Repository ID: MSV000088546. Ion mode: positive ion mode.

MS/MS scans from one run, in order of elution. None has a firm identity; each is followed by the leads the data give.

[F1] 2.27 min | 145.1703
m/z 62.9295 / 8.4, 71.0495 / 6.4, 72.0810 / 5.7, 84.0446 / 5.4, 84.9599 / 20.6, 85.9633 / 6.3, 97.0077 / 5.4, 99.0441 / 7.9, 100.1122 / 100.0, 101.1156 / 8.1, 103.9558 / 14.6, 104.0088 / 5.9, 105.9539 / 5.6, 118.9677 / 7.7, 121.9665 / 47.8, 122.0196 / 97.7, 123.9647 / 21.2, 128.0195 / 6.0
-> Ion C8H21N2+, likely [M+H]+ of C8H20N2; structure open. Much of the strong signal is not assigned to this ion.

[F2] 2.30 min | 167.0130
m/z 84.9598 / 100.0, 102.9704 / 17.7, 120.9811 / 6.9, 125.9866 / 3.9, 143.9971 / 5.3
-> Reads as inorganic or metal-containing ion.

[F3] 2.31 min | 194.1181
m/z 58.0656 / 15.8 = C3H8N+ loss of C8H8O2, 59.0496 / 4.3 = C3H7O+ loss of C8H9NO, 89.0598 / 11.7, 91.8893 / 3.9, 104.0949 / 3.3, 125.9646 / 5.0, 126.9724 / 7.9, 131.9511 / 8.9, 135.0444 / 44.7 = C8H7O2+ loss of C3H9N, 136.0479 / 3.3, 141.9710 / 4.2, 142.9785 / 5.9, 149.0598 / 8.5 = C9H9O2+ loss of C2H7N, 149.9616 / 9.2, 170.9733 / 7.9, 171.0659 / 3.0, 172.9778 / 6.6, 194.1181 / 100.0 = precursor
-> Tentative composition C11H16NO2+.
Possible structures for C11H16NO2 [M]+ (probability): 0.47 (3-carboxyphenyl)methyl-trimethylazanium, C[N+](C)(C)Cc1cccc(C(=O)O)c1 | 0.05 (4-carboxyphenyl)methyl-trimethylazanium, C[N+](C)(C)Cc1ccc(C(=O)O)cc1 | 0.48 not listed

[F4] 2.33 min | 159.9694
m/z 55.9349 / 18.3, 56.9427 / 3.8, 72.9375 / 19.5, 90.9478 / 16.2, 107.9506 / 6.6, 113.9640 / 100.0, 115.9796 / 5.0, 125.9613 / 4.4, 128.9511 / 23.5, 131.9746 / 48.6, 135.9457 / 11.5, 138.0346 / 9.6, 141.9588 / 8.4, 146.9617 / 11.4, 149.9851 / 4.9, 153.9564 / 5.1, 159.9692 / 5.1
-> Reads as inorganic or metal-containing ion.

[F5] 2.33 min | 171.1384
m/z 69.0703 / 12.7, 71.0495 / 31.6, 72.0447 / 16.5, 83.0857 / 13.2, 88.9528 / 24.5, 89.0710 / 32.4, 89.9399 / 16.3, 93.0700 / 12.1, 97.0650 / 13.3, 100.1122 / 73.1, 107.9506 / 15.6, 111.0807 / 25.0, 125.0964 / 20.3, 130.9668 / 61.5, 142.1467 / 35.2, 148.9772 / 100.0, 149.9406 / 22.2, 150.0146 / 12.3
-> Ion C10H19O2+, likely [M+H]+ of C10H18O2; structure open. Much of the strong signal is not assigned to this ion.

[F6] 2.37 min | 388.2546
m/z 87.0442 / 3.9, 89.0598 / 100.0 = C4H9O2+ (piece *CCOCCO), 90.0631 / 3.7, 133.0863 / 62.5 = C6H13O3+ (piece *CCOCCOCCO), 134.0896 / 4.1, 177.1125 / 14.4 = C8H17O4+ (piece *CCOCCOCCOCCO), 371.2280 / 16.6 = C16H35O9+ loss of NH3, 372.2314 / 3.0
-> [M+NH4]+ of C16H34O9, probably Octaethylene glycol, OCCOCCOCCOCCOCCOCCOCCOCCO. Class: Organooxygen compounds.
Possible structures for C16H34O9 [M+NH4]+ (probability): 0.90 Octaethylene glycol, OCCOCCOCCOCCOCCOCCOCCOCCO | 0.10 not listed

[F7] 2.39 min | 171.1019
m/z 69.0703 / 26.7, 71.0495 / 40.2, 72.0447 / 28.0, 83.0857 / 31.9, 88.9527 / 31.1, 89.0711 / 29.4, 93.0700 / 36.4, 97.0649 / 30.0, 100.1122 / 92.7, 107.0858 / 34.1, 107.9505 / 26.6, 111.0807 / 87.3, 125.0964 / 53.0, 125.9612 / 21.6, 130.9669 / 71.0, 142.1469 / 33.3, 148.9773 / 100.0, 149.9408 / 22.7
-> Ion C9H15O3+, likely [M+H]+ of C9H14O3; structure open. Much of the strong signal is not assigned to this ion.

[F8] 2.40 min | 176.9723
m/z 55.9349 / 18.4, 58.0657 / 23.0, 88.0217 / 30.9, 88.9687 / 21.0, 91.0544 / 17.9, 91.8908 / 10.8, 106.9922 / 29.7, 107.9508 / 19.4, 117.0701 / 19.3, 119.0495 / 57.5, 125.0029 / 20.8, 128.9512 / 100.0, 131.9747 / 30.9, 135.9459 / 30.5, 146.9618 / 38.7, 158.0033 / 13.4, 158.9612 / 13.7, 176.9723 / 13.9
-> Reads as iron adduct ion (FeC3H7NO4+).

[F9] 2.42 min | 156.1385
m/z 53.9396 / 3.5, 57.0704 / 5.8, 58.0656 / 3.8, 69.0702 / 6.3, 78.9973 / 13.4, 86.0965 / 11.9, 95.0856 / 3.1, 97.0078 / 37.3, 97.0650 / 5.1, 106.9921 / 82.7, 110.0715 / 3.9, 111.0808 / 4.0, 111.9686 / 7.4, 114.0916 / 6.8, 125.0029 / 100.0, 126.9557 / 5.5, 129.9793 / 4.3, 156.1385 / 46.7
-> Tentative composition C9H18NO+. Much of the strong signal is not assigned to this ion.

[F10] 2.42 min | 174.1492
m/z 58.0656 / 12.7 = C3H8N+ loss of C6H12O2, 69.0702 / 9.2 = C5H9+ loss of C4H11NO2, 86.0966 / 32.6 = C5H12N+ loss of C4H8O2, 95.0854 / 6.0 = C7H11+ loss of C2H9NO2, 100.0757 / 5.4 = C5H10NO+ loss of C4H10O, 100.1122 / 17.8 = C6H14N+ loss of C3H6O2, 106.9921 / 13.4, 111.1169 / 16.0 = C8H15+ loss of CH5NO2, 114.0914 / 14.1 = C6H12NO+ loss of C3H8O, 125.0029 / 28.7, 126.9559 / 6.7, 128.1438 / 11.6 = C8H18N+ loss of CH2O2, 133.9271 / 5.9, 148.0191 / 6.3, 151.9377 / 13.1, 156.1385 / 100.0 = C9H18NO+ loss of H2O, 157.1415 / 10.3, 158.0028 / 8.0
-> Ion C9H20NO2+, likely [M+H]+ of C9H19NO2; structure open.

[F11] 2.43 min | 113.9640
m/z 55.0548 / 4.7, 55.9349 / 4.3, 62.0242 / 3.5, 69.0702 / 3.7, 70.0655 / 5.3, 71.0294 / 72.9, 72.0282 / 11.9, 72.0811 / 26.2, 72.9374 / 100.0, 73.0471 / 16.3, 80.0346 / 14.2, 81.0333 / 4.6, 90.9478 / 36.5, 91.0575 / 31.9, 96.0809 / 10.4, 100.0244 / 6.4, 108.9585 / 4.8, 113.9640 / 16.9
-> Reads as iron adduct ion (FeC2H4NO+).

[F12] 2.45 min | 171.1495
m/z 69.0703 / 16.3 = C5H9+ loss of C4H10N2O, 71.0495 / 34.7 = C4H7O+ loss of C5H12N2, 83.0857 / 22.0 = C6H11+ loss of C3H8N2O, 88.9527 / 27.6, 89.0711 / 30.3 = C3H9N2O+ loss of C6H10, 89.9399 / 16.9, 93.0700 / 28.2 = C7H9+ loss of C2H10N2O, 100.1122 / 100.0 = C6H14N+ loss of C3H5NO, 107.0856 / 26.6 = C8H11+ loss of CH8N2O, 107.9505 / 18.2, 109.1016 / 18.4 = C8H13+ loss of CH6N2O, 111.0806 / 58.3 = C7H11O+ loss of C2H8N2, 125.0965 / 43.1 = C8H13O+ loss of CH6N2, 130.9669 / 60.5, 142.1469 / 29.9, 148.9772 / 73.3, 149.9405 / 17.6, 171.1493 / 35.4 = precursor
-> Ion C9H19N2O+, likely [M+H]+ of C9H18N2O; structure open.

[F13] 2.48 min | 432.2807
m/z 87.0442 / 5.4 = C4H7O2+, 89.0598 / 100.0 = C4H9O2+ (piece *CCOCCO), 90.0631 / 4.7, 133.0863 / 62.3 = C6H13O3+ (piece *CCOCCOCCO), 134.0895 / 3.8, 177.1124 / 13.5 = C8H17O4+ (piece *CCOCCOCCOCCO), 415.2538 / 8.8 = C18H39O10+ loss of NH3
-> [M+NH4]+ of C18H38O10, probably Nonaethylene glycol, OCCOCCOCCOCCOCCOCCOCCOCCOCCO.
Possible structures for C18H38O10 [M+NH4]+ (probability): 0.88 Nonaethylene glycol, OCCOCCOCCOCCOCCOCCOCCOCCOCCO | 0.12 not listed

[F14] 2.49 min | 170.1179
m/z 55.0547 / 19.2 = C4H7+ loss of C5H9NO2, 69.0702 / 26.4 = C5H9+ loss of C4H7NO2, 71.0494 / 31.0 = C4H7O+ loss of C5H9NO, 72.0447 / 24.3 = C3H6NO+ loss of C6H10O, 83.0857 / 31.6 = C6H11+ loss of C3H5NO2, 88.9527 / 29.0, 89.0710 / 51.9, 93.0700 / 21.1 = C7H9+ loss of C2H7NO2, 100.1122 / 100.0 = C6H14N+ loss of C3H2O2, 107.0857 / 35.3 = C8H11+ loss of CH5NO2, 109.0652 / 18.8 = C7H9O+ loss of C2H7NO, 111.0807 / 34.2 = C7H11O+ loss of C2H5NO, 124.1125 / 22.9 = C8H14N+ loss of CH2O2, 125.0965 / 35.9 = C8H13O+ loss of CH3NO, 130.9668 / 53.1, 142.1467 / 39.3, 148.9773 / 45.3, 170.1178 / 25.5 = precursor
-> Ion C9H16NO2+, likely [M+H]+ of C9H15NO2; structure open.

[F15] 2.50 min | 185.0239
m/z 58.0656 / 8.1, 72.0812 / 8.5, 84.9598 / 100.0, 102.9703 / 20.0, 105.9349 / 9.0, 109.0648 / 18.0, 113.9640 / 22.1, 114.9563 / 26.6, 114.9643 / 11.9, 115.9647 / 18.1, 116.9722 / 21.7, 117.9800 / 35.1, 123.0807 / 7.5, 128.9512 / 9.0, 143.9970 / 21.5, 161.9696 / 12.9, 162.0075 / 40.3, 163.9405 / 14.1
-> Reads as inorganic or metal-containing ion.

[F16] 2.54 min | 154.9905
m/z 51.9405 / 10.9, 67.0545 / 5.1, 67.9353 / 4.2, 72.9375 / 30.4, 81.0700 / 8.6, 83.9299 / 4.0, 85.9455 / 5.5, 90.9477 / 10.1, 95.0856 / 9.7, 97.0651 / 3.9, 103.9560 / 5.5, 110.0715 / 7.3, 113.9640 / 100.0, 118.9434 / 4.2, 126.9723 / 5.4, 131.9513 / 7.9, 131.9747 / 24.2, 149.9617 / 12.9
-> Reads as inorganic or metal-containing ion.

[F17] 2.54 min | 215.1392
m/z 56.0500 / 13.3 = C3H6N+ loss of C7H13NO3, 67.0547 / 9.6 = C5H7+ loss of C5H12N2O3, 69.0702 / 10.3 = C5H9+ loss of C5H10N2O3, 80.9480 / 49.7, 84.9598 / 5.2, 90.9768 / 13.8, 95.0857 / 9.1 = C7H11+ loss of C3H8N2O3, 100.1122 / 7.8 = C6H14N+ loss of C4H5NO3, 109.1014 / 21.8 = C8H13+ loss of C2H6N2O3, 119.0857 / 7.1 = C9H11+ loss of CH8N2O3, 131.9676 / 6.4, 137.0966 / 23.3 = C9H13O+ loss of CH6N2O2, 147.8864 / 5.5, 154.1229 / 100.0 = C9H16NO+ loss of CH3NO2, 155.1262 / 11.7, 168.0196 / 6.2, 172.1334 / 51.4 = C9H18NO2+ loss of HNCO, 192.9781 / 11.4
-> [M+H]+ of C10H18N2O3; best candidate, uncertain: Dethiobiotin, CC1NC(=O)NC1CCCCCC(=O)O.
Possible structures for C10H18N2O3 [M+H]+ (probability): 0.61 Dethiobiotin, CC1NC(=O)NC1CCCCCC(=O)O | 0.10 2-[1-[(carbamoylamino)methyl]cyclohexyl]acetic acid, NC(=O)NCC1(CC(=O)O)CCCCC1 | 0.29 not listed

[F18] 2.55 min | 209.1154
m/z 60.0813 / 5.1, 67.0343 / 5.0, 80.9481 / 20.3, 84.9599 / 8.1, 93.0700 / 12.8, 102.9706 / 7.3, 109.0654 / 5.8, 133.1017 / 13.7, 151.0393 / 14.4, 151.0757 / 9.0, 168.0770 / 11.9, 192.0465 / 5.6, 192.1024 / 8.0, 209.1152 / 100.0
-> Tentative composition C10H18NaO3+. This spectrum alone may not be enough to confirm it.

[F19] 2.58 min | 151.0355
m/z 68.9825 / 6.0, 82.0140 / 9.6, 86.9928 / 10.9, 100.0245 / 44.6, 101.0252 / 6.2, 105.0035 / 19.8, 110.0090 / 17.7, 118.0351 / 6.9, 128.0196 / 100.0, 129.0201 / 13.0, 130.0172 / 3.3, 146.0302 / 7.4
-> Reads as magnesium adduct ion (MgC5H7N2O2+).

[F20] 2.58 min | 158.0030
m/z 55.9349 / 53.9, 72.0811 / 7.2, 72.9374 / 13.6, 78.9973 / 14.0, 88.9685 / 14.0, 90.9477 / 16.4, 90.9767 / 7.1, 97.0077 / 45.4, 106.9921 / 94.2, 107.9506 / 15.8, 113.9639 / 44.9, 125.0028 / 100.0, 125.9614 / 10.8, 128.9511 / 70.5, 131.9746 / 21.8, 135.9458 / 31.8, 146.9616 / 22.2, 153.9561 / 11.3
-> No confident formula. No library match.

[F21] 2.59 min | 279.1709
m/z 66.8826 / 3.4, 80.9480 / 24.1, 82.9450 / 6.9, 86.0965 / 100.0 = C5H12N+ loss of C10H11NO3, 87.0998 / 5.0, 90.9767 / 5.2, 91.8819 / 4.1, 120.0811 / 13.5 = C8H10N+ loss of C7H13NO3, 126.1281 / 3.6, 126.8406 / 3.4, 145.9709 / 5.1, 149.0237 / 14.1 = C8H5O3+ loss of C7H18N2, 166.0866 / 9.3 = C9H12NO2+ loss of C6H11NO, 167.0897 / 3.6, 214.8693 / 4.3, 222.8006 / 4.7, 232.8196 / 4.2
-> Ion C15H23N2O3+, likely [M+H]+ of C15H22N2O3; structure open. Class: Carboxylic acids and derivatives. This scan alone may not settle the call.

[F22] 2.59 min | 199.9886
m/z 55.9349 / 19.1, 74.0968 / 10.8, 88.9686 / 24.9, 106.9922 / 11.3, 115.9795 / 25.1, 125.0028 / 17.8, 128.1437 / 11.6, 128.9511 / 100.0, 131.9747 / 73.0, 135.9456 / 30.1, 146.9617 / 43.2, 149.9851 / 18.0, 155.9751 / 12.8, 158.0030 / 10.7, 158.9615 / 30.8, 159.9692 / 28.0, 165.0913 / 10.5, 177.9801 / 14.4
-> Reads as inorganic or metal-containing ion.

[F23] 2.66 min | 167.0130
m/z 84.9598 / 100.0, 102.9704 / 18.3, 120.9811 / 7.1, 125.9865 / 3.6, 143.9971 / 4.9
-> Reads as inorganic or metal-containing ion.

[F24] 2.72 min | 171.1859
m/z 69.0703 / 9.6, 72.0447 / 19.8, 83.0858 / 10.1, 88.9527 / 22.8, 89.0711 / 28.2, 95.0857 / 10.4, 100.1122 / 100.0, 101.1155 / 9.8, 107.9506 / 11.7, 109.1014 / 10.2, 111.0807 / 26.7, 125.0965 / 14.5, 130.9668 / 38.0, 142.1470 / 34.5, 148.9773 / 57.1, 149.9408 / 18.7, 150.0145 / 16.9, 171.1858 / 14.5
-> Ion C10H23N2+, likely [M+H]+ of C10H22N2; structure open. Much of the strong signal is not assigned to this ion.

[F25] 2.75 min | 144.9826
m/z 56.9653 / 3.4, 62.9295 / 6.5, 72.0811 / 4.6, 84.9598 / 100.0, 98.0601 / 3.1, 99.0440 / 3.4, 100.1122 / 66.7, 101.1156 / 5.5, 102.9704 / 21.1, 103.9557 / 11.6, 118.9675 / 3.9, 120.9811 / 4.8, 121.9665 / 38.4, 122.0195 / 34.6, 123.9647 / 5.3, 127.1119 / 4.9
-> Reads as inorganic or metal-containing ion.
